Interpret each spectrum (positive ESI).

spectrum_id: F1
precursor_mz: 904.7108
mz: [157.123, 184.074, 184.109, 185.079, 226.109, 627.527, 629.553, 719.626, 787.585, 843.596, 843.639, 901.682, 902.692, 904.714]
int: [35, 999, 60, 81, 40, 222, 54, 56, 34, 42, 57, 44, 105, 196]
annotation: [null, "C5H15NO4P+", "C6H19NO3P+", null, null, null, null, "C42H88O6P+ loss of C12H11NO", null, null, null, null, null, "precursor"]
Assignment: Likely formula C54H98NO7P ([M+H]+, ion C54H99NO7P+). Likely class: Glycerophospholipids. (p = 0.85). Eluted at 561 s.

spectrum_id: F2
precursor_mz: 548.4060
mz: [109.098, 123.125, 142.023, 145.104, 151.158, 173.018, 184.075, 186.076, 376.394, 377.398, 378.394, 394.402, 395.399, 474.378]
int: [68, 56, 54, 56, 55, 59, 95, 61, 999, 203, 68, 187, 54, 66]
annotation: [null, null, null, null, null, null, "C12H10NO+", null, "C26H50N+ loss of C3H9O6P", null, null, "C26H52NO+ loss of C3H7O5P", null, null]
Assignment: Likely the lipid LPE O-24:2 (C29H58NO6P, [M+H]+). (p = 0.76). Eluted at 569 s.

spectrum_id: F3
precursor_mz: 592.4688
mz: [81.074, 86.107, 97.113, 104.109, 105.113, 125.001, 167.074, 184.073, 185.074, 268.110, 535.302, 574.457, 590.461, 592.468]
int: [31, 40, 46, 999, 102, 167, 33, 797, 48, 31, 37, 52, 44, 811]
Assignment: Ion formula C32H67NO6P+; adduct and structure open. This scan alone may not settle the call. Eluted at 567 s.

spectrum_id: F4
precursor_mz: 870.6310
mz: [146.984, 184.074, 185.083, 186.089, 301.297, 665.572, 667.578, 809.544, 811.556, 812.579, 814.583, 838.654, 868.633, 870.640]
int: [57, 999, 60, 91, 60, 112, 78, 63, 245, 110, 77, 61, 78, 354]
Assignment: Ion formula probably C52H89NO7P+. This scan alone may not settle the call. Eluted at 597 s.

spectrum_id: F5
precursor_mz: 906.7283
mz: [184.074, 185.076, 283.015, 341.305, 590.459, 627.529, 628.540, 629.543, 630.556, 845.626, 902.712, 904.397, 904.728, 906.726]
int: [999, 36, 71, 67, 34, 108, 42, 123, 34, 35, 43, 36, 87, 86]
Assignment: Ion formula C54H101NO7P+; adduct and structure open. This scan alone may not settle the call. Eluted at 545 s.

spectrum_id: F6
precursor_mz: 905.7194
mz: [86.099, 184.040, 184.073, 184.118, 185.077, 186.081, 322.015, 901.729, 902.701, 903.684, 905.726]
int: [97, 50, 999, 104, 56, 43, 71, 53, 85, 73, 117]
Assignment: Likely the lipid PC O-46:6 (C54H98NO7P, [M+H]+). What was isolated is the M+1 isotope of that ion. (p = 0.72). Eluted at 620 s.

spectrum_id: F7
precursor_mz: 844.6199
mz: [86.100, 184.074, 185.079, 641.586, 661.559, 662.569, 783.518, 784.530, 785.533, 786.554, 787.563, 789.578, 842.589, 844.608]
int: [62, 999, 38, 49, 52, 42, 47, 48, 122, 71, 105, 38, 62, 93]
annotation: [null, "C12H10NO+", null, null, null, null, null, null, null, null, null, null, null, "precursor"]
Assignment: Ion formula probably C48H88NNaO7P+. (p = 0.52). Eluted at 546 s.

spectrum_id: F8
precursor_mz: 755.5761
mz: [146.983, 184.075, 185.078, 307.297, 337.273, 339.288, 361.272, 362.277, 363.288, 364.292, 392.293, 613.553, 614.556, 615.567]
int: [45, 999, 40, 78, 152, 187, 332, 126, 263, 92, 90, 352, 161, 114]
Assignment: Ion formula C43H81NO7P+; adduct and structure open. Likely class: Glycerophospholipids. What was isolated is the M+1 isotope of that ion. (p = 0.92). Eluted at 543 s.

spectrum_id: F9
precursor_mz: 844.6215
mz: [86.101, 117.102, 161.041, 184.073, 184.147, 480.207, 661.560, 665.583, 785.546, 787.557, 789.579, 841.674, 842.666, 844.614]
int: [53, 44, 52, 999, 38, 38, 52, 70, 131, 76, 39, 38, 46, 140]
annotation: [null, null, null, null, null, null, null, null, "C45H79NaO7P+ loss of C3H9N", "C45H81NaO7P+ loss of C3H7N", null, null, null, "precursor"]
Assignment: Ion formula probably C48H88NNaO7P+. (p = 0.52). Eluted at 624 s.

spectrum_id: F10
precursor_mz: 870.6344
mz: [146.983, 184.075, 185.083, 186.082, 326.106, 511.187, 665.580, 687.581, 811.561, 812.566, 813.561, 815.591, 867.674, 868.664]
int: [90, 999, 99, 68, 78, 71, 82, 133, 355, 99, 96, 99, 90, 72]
annotation: ["C4H4O4P+", "C12H10NO+", null, null, null, null, null, null, "C49H80O7P+ loss of C3H9N", null, null, "C49H84O7P+ loss of C3H5N", null, null]
Assignment: Ion formula probably C52H89NO7P+. (p = 0.51). Eluted at 592 s.

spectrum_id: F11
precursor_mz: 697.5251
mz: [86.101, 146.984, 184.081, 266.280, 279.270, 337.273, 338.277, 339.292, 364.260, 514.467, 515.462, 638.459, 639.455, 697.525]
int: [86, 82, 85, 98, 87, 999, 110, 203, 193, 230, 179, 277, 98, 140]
annotation: [null, "C4H4O4P+", null, null, null, null, null, null, null, null, null, null, null, "precursor"]
Assignment: Ion formula C37H75N2NaO6P+; adduct and structure open. (p = 0.92). Eluted at 605 s.

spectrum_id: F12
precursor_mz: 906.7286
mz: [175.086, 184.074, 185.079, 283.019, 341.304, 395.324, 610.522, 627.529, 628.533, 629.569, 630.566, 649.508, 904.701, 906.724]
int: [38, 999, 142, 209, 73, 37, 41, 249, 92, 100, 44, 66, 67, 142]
annotation: [null, "C5H15NO4P+", null, null, "C21H41O3+", null, null, null, null, null, null, null, null, "precursor"]
Assignment: Likely the lipid PC O-46:5 (C54H100NO7P, [M+H]+). (p = 0.75). Eluted at 520 s.

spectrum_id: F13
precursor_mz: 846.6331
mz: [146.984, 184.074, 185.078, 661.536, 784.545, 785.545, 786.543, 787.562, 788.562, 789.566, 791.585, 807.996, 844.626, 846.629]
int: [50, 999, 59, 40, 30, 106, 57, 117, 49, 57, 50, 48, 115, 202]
annotation: ["C4H4O4P+", "C5H15NO4P+", null, null, null, null, null, "C47H80O7P+ loss of C3H9N", null, null, null, null, null, null]
Assignment: Tentatively the lipid PC O-42:7 (C50H88NO7P, [M+H]+). This scan alone may not settle the call. (p = 0.69). Eluted at 549 s.

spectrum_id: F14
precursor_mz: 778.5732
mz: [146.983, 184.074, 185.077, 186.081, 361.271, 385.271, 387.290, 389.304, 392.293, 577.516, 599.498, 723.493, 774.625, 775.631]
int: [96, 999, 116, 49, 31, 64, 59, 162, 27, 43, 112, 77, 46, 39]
annotation: ["C4H4O4P+", "C12H10NO+", null, null, null, null, "C25H39O3+", "C25H41O3+", null, "C37H69O4+", null, null, null, null]
Assignment: Likely formula C45H80NO7P ([M+H]+, ion C45H81NO7P+). (p = 0.76). Eluted at 608 s.

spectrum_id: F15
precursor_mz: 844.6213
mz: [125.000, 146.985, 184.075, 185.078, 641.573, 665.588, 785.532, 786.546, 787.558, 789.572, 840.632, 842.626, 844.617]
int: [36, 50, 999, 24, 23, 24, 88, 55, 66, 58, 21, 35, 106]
annotation: [null, null, "C12H10NO+", null, null, null, null, null, "C45H81NaO7P+ loss of C3H7N", "C45H83NaO7P+ loss of C3H5N", null, null, "precursor"]
Assignment: Ion formula probably C48H88NNaO7P+. (p = 0.52). Eluted at 600 s.

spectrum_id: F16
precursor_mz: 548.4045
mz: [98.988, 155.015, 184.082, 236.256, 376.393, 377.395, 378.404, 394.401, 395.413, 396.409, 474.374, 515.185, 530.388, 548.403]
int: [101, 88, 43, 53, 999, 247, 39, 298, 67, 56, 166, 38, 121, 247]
annotation: [null, null, null, null, "C26H50N+ loss of C3H9O6P", null, null, null, null, null, null, null, null, "precursor"]
Assignment: Ion formula probably C29H59NO6P+. This scan alone may not settle the call. (p = 0.79). Eluted at 560 s.

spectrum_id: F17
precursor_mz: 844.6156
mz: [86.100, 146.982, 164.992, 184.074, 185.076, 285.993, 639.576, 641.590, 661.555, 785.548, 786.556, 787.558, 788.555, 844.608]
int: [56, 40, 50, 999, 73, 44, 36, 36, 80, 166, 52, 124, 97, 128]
annotation: [null, "C2H5NaO4P+", "C2H7NaO5P+", "C12H10NO+", null, null, null, null, null, null, null, "C45H81NaO7P+ loss of C3H7N", "C44H80NNaO7P+ loss of C4H8", "precursor"]
Assignment: Ion formula probably C48H88NNaO7P+. (p = 0.52). Eluted at 569 s.

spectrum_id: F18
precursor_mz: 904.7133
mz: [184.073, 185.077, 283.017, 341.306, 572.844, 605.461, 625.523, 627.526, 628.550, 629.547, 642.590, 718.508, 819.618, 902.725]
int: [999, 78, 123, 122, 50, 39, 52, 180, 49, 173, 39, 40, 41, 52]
annotation: ["C5H15NO4P+", null, null, "C21H41O3+", null, null, null, null, null, "C41H73O4+", null, null, null, null]
Assignment: Tentatively the lipid PC O-46:6 (C54H98NO7P, [M+H]+). (p = 0.63). Eluted at 522 s.

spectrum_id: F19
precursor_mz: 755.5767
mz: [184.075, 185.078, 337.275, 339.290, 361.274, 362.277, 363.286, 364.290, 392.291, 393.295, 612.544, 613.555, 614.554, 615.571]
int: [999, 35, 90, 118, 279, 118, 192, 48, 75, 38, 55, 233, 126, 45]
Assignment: Ion formula C43H81NO7P+; adduct and structure open. Likely class: Glycerophospholipids. What was isolated is the M+1 isotope of that ion. (p = 0.91). Eluted at 525 s.

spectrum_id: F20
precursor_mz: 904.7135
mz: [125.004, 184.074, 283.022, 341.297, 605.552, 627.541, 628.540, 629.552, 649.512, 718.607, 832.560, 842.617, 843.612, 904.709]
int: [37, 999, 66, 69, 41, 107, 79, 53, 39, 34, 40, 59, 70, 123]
annotation: [null, "C12H10NO+", null, null, null, null, "C37H75NO4P+", null, null, null, null, null, null, "precursor"]
Assignment: Likely the lipid PC O-46:6 (C54H98NO7P, [M+H]+). (p = 0.75). Eluted at 526 s.

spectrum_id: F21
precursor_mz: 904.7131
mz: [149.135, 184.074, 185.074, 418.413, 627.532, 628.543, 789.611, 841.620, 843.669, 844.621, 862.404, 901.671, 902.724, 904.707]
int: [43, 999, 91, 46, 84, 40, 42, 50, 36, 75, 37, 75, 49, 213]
annotation: [null, "C12H10NO+", null, null, "C41H71O4+", "C37H75NO4P+", "C48H86O6P+ loss of C6H13NO", null, null, null, null, null, null, "precursor"]
Assignment: Likely the lipid PC O-46:6 (C54H98NO7P, [M+H]+). This scan alone may not settle the call. (p = 0.71). Eluted at 594 s.

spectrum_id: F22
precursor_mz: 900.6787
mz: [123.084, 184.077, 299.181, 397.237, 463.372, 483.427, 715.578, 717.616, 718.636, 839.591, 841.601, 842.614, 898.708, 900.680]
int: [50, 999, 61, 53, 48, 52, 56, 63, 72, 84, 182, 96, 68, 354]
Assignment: Ion formula probably C54H95NO7P+. This scan alone may not settle the call. Eluted at 579 s.

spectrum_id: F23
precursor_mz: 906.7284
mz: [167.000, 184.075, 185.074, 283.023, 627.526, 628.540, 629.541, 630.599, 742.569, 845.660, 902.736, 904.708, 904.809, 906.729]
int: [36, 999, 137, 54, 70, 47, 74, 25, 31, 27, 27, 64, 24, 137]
annotation: [null, "C12H10NO+", null, null, null, "C37H75NO4P+", null, null, null, null, null, null, null, "precursor"]
Assignment: Likely formula C54H100NO7P ([M+H]+, ion C54H101NO7P+). Likely class: Glycerophospholipids. This scan alone may not settle the call. (p = 0.87). Eluted at 553 s.

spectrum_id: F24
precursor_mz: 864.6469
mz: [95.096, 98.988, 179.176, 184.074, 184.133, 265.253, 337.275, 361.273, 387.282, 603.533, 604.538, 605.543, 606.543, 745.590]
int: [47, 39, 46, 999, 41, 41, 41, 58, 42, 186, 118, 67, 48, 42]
annotation: [null, null, null, "C12H10NO+", "C10H18NO2+", "C18H33O+", null, "C23H37O3+", null, "C39H71O4+", "C39H72O4+•", null, "C38H72NO4+", null]
Assignment: Likely formula C50H90NO8P ([M+H]+, ion C50H91NO8P+). Likely class: Glycerophospholipids. (p = 0.86). Eluted at 547 s.

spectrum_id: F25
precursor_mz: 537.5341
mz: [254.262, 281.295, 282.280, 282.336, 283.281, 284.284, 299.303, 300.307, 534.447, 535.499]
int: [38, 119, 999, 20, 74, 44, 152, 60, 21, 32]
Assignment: Ion formula C34H69N2O2+; adduct and structure open. This scan alone may not settle the call. Eluted at 607 s.

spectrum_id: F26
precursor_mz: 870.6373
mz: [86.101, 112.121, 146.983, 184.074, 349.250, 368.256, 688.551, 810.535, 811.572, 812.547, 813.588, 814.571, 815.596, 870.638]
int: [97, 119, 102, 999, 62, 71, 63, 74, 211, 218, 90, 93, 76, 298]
annotation: [null, null, "C4H4O4P+", "C12H10NO+", null, null, null, null, null, null, null, "C48H81NO7P+ loss of C4H8", null, "precursor"]
Assignment: Ion formula probably C52H89NO7P+. This scan alone may not settle the call. (p = 0.72). Eluted at 614 s.

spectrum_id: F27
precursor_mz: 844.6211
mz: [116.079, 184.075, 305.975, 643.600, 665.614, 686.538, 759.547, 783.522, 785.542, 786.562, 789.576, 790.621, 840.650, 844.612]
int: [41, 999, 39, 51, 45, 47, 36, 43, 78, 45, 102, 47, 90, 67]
annotation: [null, "C12H10NO+", null, null, null, null, null, null, "C45H79NaO7P+ loss of C3H9N", null, null, null, null, "precursor"]
Assignment: Ion formula probably C48H88NNaO7P+. (p = 0.52). Eluted at 630 s.

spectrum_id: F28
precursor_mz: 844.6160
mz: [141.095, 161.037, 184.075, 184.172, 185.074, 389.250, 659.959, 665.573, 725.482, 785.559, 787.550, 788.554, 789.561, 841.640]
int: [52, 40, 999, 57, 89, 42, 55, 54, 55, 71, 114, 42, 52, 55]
annotation: [null, null, "C12H10NO+", null, null, null, null, null, null, null, "C44H79NNaO7P+•", null, null, null]
Assignment: Ion formula probably C48H88NNaO7P+. Likely class: Glycerophospholipids. This scan alone may not settle the call. (p = 0.87). Eluted at 635 s.

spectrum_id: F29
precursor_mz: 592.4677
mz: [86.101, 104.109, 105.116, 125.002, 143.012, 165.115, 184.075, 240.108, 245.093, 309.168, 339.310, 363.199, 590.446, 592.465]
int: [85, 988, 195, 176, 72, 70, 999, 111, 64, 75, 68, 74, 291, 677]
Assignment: Ion formula C32H67NO6P+; adduct and structure open. This scan alone may not settle the call. Eluted at 566 s.

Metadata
Source: Homo sapiens
Instrument: maXis
Study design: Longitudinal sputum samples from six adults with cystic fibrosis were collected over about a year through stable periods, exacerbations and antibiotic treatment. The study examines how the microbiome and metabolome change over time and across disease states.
This injection: method: Bruker maXis Impact II, C18 reversed-phase LC-MS/MS; clinical group: cystic fibrosis; material: sputum; extract: ethyl acetate and methanol
Project: Longitudinal CF Sputum Samples
Keywords: Cystic Fibrosis
Accession: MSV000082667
